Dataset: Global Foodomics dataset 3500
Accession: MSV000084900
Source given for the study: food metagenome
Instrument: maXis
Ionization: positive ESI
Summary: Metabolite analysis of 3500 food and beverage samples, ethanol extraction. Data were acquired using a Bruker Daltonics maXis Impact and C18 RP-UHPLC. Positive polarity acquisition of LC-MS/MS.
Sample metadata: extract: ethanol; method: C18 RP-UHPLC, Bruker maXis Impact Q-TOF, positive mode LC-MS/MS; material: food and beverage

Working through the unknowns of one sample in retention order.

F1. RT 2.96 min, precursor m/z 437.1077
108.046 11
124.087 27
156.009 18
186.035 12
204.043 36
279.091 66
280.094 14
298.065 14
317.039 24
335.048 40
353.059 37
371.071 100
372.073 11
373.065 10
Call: Fragments with one fitting formula: 124.087 C6H10N3+, 108.046 C6H6NO+.

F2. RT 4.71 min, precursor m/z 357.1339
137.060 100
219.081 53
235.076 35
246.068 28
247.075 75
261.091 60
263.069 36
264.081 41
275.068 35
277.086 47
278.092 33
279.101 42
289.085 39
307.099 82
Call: Composition C20H21O6+; not identified further. This scan alone may not settle the call.

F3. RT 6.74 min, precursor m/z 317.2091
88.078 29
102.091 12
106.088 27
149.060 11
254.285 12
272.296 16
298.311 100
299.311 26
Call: Composition C18H30NaO3+; not identified further. Another ion of the same compound would help confirm this.

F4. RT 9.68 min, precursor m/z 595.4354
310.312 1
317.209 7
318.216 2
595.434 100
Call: Best ion formula, uncertain: C36H60NaO5+. Estimated probability 0.78.
Fragment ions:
  317.209: C18H30NaO3+
  595.434: precursor

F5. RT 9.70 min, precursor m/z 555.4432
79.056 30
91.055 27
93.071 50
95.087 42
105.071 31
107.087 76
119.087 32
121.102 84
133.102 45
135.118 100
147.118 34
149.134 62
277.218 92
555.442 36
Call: Fragments with one fitting formula: 149.134 C11H17+, 147.118 C11H15+, 135.118 C10H15+, 133.102 C10H13+, 121.102 C9H13+, 119.087 C9H11+, 105.071 C8H9+, 95.087 C7H11+, 91.055 C7H7+.

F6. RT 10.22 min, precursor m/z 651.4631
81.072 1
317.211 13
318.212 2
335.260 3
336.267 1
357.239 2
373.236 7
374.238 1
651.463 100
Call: Likely formula C39H64O6 ([M+Na]+, ion C39H64NaO6+). Estimated probability 0.75.
Fragment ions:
  317.211: C18H30NaO3+
  335.260: C21H35O3+
  373.236: C21H34NaO4+
  651.463: precursor

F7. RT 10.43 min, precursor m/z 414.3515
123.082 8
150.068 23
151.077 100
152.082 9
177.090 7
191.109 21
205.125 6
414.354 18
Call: Fragments with one fitting formula: 151.077 C9H11O2+, 123.082 C8H11O+.

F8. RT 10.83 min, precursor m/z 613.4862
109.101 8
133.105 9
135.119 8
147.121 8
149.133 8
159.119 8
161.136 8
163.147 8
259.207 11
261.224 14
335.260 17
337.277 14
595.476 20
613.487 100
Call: Likely formula C39H64O5 ([M+H]+, ion C39H65O5+).

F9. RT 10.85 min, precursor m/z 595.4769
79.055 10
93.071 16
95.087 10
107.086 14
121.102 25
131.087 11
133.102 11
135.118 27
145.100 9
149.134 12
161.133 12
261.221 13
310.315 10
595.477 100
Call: Fragments with one fitting formula: 161.133 C12H17+, 135.118 C10H15+, 133.102 C10H13+, 131.087 C10H11+, 121.102 C9H13+, 107.086 C8H11+, 95.087 C7H11+, 79.055 C6H7+.

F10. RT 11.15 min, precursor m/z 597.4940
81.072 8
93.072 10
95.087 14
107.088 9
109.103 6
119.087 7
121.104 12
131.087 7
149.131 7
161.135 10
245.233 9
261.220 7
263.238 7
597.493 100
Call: Unknown.
